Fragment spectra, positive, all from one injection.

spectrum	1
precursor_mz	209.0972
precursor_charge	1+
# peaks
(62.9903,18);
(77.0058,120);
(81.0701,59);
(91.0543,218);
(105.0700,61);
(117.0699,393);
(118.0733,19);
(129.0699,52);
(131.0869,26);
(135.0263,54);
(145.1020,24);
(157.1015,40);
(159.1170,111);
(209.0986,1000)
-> Composition C10H18NaOS+; not identified further. This ion alone may not settle the call. Eluted at 163 s.

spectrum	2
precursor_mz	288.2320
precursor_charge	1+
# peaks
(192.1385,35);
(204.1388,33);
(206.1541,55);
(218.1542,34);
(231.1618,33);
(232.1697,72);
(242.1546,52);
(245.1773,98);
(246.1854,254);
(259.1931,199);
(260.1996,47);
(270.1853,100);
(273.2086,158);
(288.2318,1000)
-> Neutral losses: C2H4 to 260.1996, C3H6 to 246.1854, C4H8 to 232.1697. Fragments: 246.1854 C16H24NO+, 232.1697 C15H22NO+, 206.1541 C13H20NO+. C19H30NO+; most likely C19H29NO as [M+H]+. No structure assigned. Estimated probability 0.87. Eluted at 163 s.

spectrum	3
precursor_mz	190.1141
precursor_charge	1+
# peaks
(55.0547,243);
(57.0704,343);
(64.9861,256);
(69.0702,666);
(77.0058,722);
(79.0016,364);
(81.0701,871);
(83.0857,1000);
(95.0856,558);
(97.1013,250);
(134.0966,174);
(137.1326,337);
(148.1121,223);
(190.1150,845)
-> No annotation. Eluted at 163 s.

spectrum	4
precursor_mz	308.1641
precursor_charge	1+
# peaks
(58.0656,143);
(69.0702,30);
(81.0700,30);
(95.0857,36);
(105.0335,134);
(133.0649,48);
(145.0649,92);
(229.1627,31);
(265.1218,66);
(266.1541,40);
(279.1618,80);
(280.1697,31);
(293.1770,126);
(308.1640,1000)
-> Neutral losses: CO to 280.1697, C2H2O to 266.1541. Tentative composition C20H22NO2+. Estimated probability 0.84. Eluted at 163 s.

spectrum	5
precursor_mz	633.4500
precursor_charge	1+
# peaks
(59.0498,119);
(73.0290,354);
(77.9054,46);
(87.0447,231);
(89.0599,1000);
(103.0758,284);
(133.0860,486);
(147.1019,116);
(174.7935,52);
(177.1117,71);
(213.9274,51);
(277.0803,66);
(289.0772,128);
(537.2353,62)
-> By mass alone: 103.0758 C5H11O2+, 89.0599 C4H9O2+, 73.0290 C3H5O2+. Eluted at 164 s.

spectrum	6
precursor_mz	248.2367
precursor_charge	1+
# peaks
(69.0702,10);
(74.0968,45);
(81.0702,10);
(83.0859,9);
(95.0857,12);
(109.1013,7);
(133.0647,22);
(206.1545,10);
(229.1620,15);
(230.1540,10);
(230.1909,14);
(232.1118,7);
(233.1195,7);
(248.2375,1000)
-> Fragments: 109.1013 C8H13+, 95.0857 C7H11+, 83.0859 C6H11+, 81.0702 C6H9+, 74.0968 C4H12N+, 69.0702 C5H9+. Tentative composition C17H30N+. Eluted at 164 s.

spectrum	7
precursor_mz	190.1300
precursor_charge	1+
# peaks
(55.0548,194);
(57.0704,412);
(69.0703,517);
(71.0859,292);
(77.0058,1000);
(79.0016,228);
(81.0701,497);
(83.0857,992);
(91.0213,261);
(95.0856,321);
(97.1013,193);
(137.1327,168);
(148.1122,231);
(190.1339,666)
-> By mass alone: 83.0857 C6H11+, 81.0701 C6H9+, 69.0703 C5H9+. Eluted at 165 s.

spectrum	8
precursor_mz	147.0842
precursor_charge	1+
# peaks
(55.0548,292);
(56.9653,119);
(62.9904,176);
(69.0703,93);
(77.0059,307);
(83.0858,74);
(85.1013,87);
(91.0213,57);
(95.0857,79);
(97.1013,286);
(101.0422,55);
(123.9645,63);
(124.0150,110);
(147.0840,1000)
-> Neutral losses: C2H6O to 101.0422, C4H8 to 91.0213. Assigned ions: 97.1013 C7H13+, 85.1013 C6H13+, 77.0059 C2H5OS+, 69.0703 C5H9+, 62.9904 CH3OS+, 55.0548 C4H7+. C7H15OS+; most likely C7H14OS as [M+H]+. No structure assigned. Estimated probability 0.83. Eluted at 166 s.

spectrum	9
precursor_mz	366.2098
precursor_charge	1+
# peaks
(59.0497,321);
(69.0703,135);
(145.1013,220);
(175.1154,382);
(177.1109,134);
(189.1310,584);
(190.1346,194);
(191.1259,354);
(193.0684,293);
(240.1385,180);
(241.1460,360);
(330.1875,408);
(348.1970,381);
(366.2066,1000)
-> Neutral losses: 2 H2O to 330.1875. Formula candidates: C20H32NO3S+, score 0.61. Assuming C20H32NO3S+: fragments: 330.1875 C20H28NOS+, 189.1310 C10H21OS+, 175.1154 C9H19OS+. Eluted at 166 s.

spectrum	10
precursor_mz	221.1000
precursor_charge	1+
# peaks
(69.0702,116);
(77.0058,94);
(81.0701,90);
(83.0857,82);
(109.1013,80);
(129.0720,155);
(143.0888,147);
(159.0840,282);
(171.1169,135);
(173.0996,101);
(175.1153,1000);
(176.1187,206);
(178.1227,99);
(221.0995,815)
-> Tentative composition C13H17OS+. A better scan would help confirm this. Eluted at 167 s.

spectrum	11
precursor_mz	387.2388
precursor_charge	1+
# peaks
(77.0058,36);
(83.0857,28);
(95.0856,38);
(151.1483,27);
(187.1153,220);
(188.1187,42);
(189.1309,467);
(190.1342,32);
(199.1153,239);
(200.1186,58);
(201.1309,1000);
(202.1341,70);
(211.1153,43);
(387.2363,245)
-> Tentative composition C20H35O7+. This ion alone may not settle the call. Some main peaks are unassigned, so the spectrum may be mixed. Eluted at 168 s.

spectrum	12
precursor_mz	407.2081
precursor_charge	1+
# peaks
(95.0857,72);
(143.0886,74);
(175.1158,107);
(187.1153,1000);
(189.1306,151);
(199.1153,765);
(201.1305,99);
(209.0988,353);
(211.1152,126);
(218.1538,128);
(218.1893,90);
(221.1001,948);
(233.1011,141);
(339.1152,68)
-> By mass alone: 95.0857 C7H11+. Eluted at 168 s.

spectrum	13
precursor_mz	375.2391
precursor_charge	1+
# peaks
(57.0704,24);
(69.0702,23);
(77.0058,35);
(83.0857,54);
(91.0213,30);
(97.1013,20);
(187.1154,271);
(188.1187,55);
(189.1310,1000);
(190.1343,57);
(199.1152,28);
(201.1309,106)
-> By mass alone: 83.0857 C6H11+. Formula candidates: C20H39O2S2+, score 0.25. Eluted at 168 s.

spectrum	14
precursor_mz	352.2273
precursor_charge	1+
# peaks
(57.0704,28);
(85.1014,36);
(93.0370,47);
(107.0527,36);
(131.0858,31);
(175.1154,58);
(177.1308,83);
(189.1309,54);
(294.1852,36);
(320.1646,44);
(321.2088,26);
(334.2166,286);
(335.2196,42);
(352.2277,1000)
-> Neutral losses: H2O to 334.2166. Peaks explained: 334.2166 C23H28NO+, 294.1852 C20H24NO+, 85.1014 C6H13+. Tentative composition C23H30NO2+. Estimated probability 0.57. Eluted at 168 s.

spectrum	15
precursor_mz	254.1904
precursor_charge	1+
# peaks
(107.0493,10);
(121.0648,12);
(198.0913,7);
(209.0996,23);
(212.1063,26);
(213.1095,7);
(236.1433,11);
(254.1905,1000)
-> Tentative composition C18H24N+. May be an in-source fragment. Eluted at 169 s.

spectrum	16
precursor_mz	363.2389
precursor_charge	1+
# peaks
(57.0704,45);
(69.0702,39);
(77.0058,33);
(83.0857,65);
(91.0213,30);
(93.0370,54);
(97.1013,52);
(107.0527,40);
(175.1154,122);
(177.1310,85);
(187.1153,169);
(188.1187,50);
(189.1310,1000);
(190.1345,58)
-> By mass alone: 97.1013 C7H13+, 83.0857 C6H11+. Formula candidates: C19H39O2S2+, score 0.22. Eluted at 169 s.

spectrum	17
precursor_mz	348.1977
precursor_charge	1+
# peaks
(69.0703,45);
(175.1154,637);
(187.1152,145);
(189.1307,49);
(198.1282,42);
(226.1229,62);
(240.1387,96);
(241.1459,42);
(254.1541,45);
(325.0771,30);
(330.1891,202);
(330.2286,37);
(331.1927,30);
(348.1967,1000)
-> Neutral losses: H2O to 330.1891. Formula candidates: C20H30NO2S+, score 0.73. The first would be C20H29NO2S as [M+H]+. Assuming C20H30NO2S+: fragments: 330.1891 C20H28NOS+, 187.1152 C10H19OS+, 175.1154 C9H19OS+. Eluted at 170 s.

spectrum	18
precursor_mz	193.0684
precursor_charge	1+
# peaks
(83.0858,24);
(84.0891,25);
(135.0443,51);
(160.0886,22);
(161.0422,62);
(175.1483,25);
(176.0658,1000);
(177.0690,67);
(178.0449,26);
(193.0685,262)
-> Formula candidates: C11H13OS+, score 0.92. Eluted at 170 s.

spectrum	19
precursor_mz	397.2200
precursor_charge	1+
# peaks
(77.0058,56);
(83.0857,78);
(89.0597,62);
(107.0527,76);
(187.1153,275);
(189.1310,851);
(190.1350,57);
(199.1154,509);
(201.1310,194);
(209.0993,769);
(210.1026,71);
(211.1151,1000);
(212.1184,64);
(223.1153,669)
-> The ion at 199.1154 would be the monomer if this is a proton-bound dimer. By mass alone: 89.0597 C4H9O2+, 83.0857 C6H11+. Formula candidates: C25H33O2S+, score 0.16. Eluted at 170 s.

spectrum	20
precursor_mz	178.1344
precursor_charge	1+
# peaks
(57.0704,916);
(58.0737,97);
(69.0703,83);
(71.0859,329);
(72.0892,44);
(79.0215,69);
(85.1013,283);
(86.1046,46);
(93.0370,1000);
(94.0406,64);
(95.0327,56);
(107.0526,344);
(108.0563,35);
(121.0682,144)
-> C9H21OS+; most likely C9H20OS as [M+H]+. No structure assigned. The selected precursor is its M+1 isotope peak. Estimated probability 0.91. Eluted at 172 s.

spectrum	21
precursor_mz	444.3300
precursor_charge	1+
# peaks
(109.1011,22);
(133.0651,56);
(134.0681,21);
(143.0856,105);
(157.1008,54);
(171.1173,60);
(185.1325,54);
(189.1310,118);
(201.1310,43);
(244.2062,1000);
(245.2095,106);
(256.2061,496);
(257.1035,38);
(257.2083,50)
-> By mass alone: 171.1173 C13H15+, 157.1008 C12H13+, 143.0856 C11H11+. Eluted at 172 s.

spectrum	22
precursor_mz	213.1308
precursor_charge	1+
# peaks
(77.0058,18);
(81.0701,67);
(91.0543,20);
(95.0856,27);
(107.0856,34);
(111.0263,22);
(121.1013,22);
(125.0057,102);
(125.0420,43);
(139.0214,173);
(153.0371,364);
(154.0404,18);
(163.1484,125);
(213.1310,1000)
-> Tentative composition C12H21OS+. This spectrum alone may not be enough to confirm it. Eluted at 173 s.

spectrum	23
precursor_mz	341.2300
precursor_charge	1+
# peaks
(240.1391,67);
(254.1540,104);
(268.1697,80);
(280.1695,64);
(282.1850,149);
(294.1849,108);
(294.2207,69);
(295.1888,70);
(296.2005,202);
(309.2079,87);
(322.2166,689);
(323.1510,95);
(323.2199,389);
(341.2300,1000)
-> Neutral losses: H2O to 323.2199, C2H6O to 295.1888. Eluted at 173 s.

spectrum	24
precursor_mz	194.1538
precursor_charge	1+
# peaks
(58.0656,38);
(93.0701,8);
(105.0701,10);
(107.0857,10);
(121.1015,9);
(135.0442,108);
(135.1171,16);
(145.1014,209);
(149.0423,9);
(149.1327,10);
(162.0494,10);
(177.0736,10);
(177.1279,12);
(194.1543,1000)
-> C12H20NO+; most likely C12H19NO as [M+H]+. No structure assigned. Estimated probability 0.74. Eluted at 174 s.

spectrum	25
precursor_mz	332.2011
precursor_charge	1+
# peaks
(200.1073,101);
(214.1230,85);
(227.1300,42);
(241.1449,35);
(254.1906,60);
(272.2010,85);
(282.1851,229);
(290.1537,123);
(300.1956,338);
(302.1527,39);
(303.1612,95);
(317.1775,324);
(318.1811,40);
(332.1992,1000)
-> Neutral losses: C3H6 to 290.1537. Eluted at 174 s.

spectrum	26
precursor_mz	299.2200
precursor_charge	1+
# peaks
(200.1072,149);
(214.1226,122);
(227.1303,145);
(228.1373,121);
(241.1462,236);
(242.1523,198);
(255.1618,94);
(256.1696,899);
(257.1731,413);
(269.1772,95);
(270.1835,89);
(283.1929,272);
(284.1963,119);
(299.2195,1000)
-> C20H28NO+; most likely C20H27NO as [M+H]+. No structure assigned. The selected precursor is its M+1 isotope peak. Estimated probability 0.70. Eluted at 174 s.

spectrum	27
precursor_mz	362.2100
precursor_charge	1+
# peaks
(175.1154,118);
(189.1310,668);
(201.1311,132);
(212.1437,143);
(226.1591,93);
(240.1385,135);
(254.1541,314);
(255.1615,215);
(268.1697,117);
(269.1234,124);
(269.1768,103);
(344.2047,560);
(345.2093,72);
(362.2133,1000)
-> Not annotated. Eluted at 175 s.

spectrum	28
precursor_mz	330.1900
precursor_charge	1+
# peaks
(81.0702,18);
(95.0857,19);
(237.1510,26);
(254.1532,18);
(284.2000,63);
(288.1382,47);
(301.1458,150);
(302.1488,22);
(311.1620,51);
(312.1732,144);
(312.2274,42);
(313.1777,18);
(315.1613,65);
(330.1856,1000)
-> By mass alone: 95.0857 C7H11+, 81.0702 C6H9+. Eluted at 176 s.

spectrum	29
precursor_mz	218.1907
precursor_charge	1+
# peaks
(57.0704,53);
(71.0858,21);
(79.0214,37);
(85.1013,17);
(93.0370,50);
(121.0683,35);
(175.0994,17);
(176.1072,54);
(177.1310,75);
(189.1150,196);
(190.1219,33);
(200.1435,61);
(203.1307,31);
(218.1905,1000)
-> By mass alone: 85.1013 C6H13+, 71.0858 C5H11+, 57.0704 C4H9+. Eluted at 177 s.

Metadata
Source given for the study: environmental samples
Instrument: Q Exactive
Preparation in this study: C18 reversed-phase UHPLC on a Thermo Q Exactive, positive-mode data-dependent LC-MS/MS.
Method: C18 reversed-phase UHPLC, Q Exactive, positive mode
Title: EMP 500 Metabolomics
